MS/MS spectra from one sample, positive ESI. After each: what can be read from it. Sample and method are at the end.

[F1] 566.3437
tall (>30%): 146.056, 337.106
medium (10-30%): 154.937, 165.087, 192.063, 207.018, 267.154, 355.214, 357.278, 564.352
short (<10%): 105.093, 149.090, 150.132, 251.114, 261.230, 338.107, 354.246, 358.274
Small ions: 149.090 C5H13N2O3+. No formula scored well. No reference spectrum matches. RT = 7.2 min

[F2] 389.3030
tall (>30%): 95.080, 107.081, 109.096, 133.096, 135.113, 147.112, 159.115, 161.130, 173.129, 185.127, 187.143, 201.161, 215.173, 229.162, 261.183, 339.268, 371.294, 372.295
The ion is C25H41O3+. A better scan would help confirm this. Some main peaks are unassigned, so the spectrum may be mixed. RT = 7.2 min

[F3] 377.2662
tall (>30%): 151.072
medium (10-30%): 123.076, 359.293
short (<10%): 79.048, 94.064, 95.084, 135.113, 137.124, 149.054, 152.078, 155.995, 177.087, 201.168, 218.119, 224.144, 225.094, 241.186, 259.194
Small ions: 95.084 C7H11+, 94.064 C6H8N+. No formula scored well. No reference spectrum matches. RT = 7.4 min

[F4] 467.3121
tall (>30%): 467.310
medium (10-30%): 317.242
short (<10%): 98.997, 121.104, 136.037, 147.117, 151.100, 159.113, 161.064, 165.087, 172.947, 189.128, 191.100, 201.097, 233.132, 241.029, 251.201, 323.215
Best ion formula, uncertain: C28H44NaO4+. Another ion of the same compound would help confirm this. RT = 7.4 min

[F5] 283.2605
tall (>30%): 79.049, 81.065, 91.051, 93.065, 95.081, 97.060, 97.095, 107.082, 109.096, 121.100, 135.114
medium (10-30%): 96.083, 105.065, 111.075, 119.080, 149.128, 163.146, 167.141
No formula scored well. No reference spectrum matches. RT = 7.5 min

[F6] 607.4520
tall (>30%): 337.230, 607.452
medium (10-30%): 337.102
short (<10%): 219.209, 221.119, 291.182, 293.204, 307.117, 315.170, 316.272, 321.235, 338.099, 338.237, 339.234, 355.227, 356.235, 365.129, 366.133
Best ion formula, uncertain: C34H64NaO7+. Confidence 0.77. RT = 7.7 min.
Assigned peaks: 607.452 C34H64NaO7+ precursor; 337.230 C18H34NaO4+; 321.235 C18H34NaO3+; 293.204 C16H30NaO3+; 219.209 C16H27+

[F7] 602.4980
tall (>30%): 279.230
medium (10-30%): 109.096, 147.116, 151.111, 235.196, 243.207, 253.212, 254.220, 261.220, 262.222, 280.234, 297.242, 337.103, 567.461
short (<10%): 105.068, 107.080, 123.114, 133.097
Best ion formula, uncertain: C34H68NO7+. Confidence 0.80. RT = 7.7 min.
Assigned peaks: 297.242 C21H31N+•; 279.230 C18H31O2+; 261.220 C18H29O+; 253.212 C16H29O2+; 243.207 C18H27+; 147.116 C11H15+; 105.068 C8H9+

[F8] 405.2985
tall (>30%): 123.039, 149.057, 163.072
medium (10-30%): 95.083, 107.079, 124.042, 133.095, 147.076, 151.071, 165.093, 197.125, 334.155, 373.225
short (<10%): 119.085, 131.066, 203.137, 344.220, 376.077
Best ion formula, uncertain: C25H41O4+. Some main peaks are unassigned, so the spectrum may be mixed. RT = 7.7 min

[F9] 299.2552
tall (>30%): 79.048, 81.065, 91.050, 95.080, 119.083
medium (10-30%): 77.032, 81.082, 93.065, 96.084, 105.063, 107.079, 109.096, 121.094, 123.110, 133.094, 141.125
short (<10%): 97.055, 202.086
No formula scored well. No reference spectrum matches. RT = 7.7 min

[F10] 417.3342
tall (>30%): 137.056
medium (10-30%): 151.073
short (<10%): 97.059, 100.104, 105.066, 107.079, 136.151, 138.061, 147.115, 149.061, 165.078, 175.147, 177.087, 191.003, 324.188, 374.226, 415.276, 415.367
Best ion formula, uncertain: C27H45O3+. Some main peaks are unassigned, so the spectrum may be mixed. RT = 7.8 min

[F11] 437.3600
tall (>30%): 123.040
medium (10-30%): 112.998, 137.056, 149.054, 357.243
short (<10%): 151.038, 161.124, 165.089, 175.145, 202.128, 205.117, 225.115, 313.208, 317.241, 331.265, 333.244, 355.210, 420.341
Best ion formula, uncertain: C27H49O4+. Some main peaks are unassigned, so the spectrum may be mixed. RT = 7.8 min

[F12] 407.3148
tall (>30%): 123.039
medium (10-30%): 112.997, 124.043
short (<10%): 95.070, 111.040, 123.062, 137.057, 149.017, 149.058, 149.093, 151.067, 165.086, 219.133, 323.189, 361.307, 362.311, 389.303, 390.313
Likely formula C25H42O4 ([M+H]+, ion C25H43O4+). Some main peaks are unassigned, so the spectrum may be mixed. RT = 8.1 min

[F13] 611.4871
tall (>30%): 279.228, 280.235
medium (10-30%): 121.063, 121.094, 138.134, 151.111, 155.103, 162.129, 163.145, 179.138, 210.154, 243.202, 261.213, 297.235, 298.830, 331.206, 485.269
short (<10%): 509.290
Best ion formula, uncertain: C36H67O7+. A better scan would help confirm this. Confidence 0.79. RT = 8.1 min.
Assigned peaks: 331.206 C17H31O6+; 279.228 C18H31O2+; 163.145 C12H19+; 151.111 C10H15O+; 121.063 C8H9O+

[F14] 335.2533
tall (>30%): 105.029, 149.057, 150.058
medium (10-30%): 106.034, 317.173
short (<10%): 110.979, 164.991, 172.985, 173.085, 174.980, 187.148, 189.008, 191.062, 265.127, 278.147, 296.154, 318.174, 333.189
Best ion formula, uncertain: C19H36NaO3+. Another ion of the same compound would help confirm this. RT = 8.1 min

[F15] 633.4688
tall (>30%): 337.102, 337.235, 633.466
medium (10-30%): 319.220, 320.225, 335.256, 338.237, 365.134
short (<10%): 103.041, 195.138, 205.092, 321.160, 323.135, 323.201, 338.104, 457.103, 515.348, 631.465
Best ion formula, uncertain: C36H66NaO7+. A better scan would help confirm this. Confidence 0.69. RT = 8.1 min.
Assigned peaks: 633.466 C36H66NaO7+ precursor; 337.235 C20H33O4+; 335.256 C21H35O3+; 323.201 C15H31O7+; 319.220 C18H32NaO3+

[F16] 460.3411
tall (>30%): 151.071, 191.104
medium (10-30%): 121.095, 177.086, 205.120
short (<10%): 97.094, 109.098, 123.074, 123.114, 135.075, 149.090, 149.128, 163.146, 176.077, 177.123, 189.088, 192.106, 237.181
Likely formula C28H42O4 ([M+NH4]+, ion C28H46NO4+). Some main peaks are unassigned, so the spectrum may be mixed. RT = 8.2 min

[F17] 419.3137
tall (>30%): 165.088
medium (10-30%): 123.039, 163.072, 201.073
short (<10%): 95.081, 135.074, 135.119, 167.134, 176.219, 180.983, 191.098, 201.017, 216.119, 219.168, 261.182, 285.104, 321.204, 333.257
Best ion formula, uncertain: C26H43O4+. Confidence 0.62. RT = 8.3 min.
Assigned peaks: 321.204 C19H29O4+ (loss of C7H14); 261.182 C17H25O2+; 165.088 C10H13O2+
Candidates for C26H42O4 [M+H]+, with the chance of each: 11'-Carboxy-alpha-chromanol, Cc1c(C)c2c(c(C)c1O)CCC(C)(CCCC(C)CCCC(C)CCC(=O)O)O2, p=10%; other, p=90%

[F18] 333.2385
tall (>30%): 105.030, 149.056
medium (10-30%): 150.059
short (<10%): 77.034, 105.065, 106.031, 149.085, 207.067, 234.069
Candidate ion formulas, none certain: C19H34NaO3+ (63% of fragment height). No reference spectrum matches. RT = 8.4 min

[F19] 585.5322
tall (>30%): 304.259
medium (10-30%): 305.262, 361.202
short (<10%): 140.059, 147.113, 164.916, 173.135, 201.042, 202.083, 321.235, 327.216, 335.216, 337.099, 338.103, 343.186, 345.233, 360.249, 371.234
Candidate ion formulas, none certain: C38H69N2O2+ (33% of fragment height). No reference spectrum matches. RT = 8.4 min

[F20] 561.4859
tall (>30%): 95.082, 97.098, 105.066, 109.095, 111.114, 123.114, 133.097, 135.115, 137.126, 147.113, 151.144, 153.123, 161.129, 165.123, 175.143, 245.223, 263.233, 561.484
The ion is C36H65O4+. A better scan would help confirm this. Some main peaks are unassigned, so the spectrum may be mixed. RT = 8.5 min

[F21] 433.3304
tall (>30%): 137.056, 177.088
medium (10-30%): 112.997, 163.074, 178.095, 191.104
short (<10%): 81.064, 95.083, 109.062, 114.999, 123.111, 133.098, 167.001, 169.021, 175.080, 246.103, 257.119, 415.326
Best ion formula, uncertain: C27H45O4+. A better scan would help confirm this. Some main peaks are unassigned, so the spectrum may be mixed. RT = 8.6 min

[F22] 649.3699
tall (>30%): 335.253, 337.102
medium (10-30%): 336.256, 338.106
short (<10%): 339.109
Candidate ion formulas, none certain: C32H58O11P+ (100% of fragment height). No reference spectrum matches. RT = 8.7 min

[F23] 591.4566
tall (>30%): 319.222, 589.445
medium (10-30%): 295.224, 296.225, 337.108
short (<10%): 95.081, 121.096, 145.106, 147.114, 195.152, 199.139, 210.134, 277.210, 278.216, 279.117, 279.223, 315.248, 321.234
Small ions: 145.106 C5H13N4O+. No formula scored well. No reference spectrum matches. RT = 9.0 min

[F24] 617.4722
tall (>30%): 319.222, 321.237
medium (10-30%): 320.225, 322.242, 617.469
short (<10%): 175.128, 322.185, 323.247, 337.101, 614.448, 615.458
Likely formula C36H66O6 ([M+Na]+, ion C36H66NaO6+). Confidence 0.77. RT = 9.1 min

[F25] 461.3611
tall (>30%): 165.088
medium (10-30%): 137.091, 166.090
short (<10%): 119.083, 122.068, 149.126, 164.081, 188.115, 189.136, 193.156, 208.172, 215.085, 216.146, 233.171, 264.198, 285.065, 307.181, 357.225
Best ion formula, uncertain: C29H49O4+. This spectrum alone may not be enough to confirm it. Confidence 0.62. RT = 9.1 min.
Assigned peaks: 165.088 C10H13O2+
Candidates for C29H48O4 [M+H]+, with the chance of each: 13'-carboxy-alpha-tocopherol, Cc1c(C)c2c(c(C)c1O)CCC(C)(CCCC(C)CCCC(C)CCCC(C)C(=O)O)O2, p=14%; other, p=86%

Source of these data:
Source: Mus musculus
Mass spectrometer: maXis
Strain: C57BL/6NHsd
Material: feces
Dataset: Letrozole Treated Mice Fecal Metabolome
